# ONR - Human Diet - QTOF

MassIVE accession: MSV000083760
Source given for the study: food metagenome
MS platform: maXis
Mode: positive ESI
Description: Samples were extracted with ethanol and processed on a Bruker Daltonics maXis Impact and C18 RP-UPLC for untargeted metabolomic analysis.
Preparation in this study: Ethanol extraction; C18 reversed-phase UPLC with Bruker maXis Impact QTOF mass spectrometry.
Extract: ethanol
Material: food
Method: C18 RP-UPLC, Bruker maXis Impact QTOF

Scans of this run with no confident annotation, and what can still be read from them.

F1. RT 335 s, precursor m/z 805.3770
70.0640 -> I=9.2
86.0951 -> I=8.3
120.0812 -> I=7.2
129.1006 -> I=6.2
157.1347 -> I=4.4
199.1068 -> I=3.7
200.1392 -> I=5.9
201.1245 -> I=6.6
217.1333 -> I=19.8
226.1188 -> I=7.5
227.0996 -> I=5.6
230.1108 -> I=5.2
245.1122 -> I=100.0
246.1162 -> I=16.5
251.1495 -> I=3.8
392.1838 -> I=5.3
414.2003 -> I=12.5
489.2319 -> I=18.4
By mass alone: 86.0951 C5H12N+, 70.0640 C4H8N+. No formula scored well. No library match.

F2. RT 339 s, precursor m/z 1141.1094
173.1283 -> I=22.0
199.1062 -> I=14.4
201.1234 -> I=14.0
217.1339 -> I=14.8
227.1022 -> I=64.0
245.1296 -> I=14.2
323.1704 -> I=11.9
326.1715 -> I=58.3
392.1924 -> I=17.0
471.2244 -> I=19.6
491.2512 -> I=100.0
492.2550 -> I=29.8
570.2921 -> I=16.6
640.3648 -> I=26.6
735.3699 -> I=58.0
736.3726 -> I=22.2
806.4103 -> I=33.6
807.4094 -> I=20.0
No formula scored well. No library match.

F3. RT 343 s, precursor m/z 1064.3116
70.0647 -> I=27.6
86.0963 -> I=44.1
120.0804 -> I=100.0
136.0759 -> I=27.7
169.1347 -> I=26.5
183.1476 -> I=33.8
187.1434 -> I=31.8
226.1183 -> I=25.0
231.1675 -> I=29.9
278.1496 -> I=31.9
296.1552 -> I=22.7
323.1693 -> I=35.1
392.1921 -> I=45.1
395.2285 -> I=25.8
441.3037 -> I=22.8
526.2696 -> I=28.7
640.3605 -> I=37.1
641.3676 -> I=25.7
By mass alone: 136.0759 C8H10NO+, 86.0963 C5H12N+, 70.0647 C4H8N+. No formula scored well. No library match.
